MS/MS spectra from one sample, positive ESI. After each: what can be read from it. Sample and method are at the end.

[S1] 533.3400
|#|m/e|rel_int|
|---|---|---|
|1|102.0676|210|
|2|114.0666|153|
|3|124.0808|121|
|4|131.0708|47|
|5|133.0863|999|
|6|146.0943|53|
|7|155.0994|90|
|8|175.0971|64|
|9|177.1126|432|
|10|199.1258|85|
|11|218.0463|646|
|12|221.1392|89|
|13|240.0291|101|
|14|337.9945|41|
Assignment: By mass alone: 133.0863 C6H13O3+, 114.0666 C4H8N3O+. Retention time: 136 s.

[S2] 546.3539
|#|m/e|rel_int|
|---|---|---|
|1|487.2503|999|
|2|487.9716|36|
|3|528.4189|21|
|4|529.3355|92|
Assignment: Composition C26H54NNaO7P+; not identified further. Another ion of the same compound would help confirm this. Some main peaks are unassigned, so the spectrum may be mixed. Retention time: 539 s.

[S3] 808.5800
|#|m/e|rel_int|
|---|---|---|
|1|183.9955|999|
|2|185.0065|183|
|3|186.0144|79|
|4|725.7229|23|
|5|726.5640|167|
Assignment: A weak lead: PC 38:6, C46H80NO8P, [M+H]+. What was isolated is the M+2 isotope of that ion. Estimated probability 0.51. Retention time: 1087 s.

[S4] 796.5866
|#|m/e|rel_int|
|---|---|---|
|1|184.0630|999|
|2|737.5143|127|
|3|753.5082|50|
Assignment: Ion formula probably C45H83NO8P+. A better scan would help confirm this. Retention time: 1170 s.

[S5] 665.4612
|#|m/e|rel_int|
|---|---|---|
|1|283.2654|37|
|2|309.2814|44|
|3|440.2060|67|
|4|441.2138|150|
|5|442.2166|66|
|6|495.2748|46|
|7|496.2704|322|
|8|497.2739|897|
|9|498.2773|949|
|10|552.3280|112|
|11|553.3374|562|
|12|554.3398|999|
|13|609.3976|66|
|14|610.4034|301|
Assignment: Ion formula probably C42H64O4P+. What was isolated is the M+2 isotope of that ion. Retention time: 1259 s.

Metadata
MS platform: LTQ Velos ETD
Method: LC-MS/MS lipidomics, positive mode
Run type: pooled QC
Title: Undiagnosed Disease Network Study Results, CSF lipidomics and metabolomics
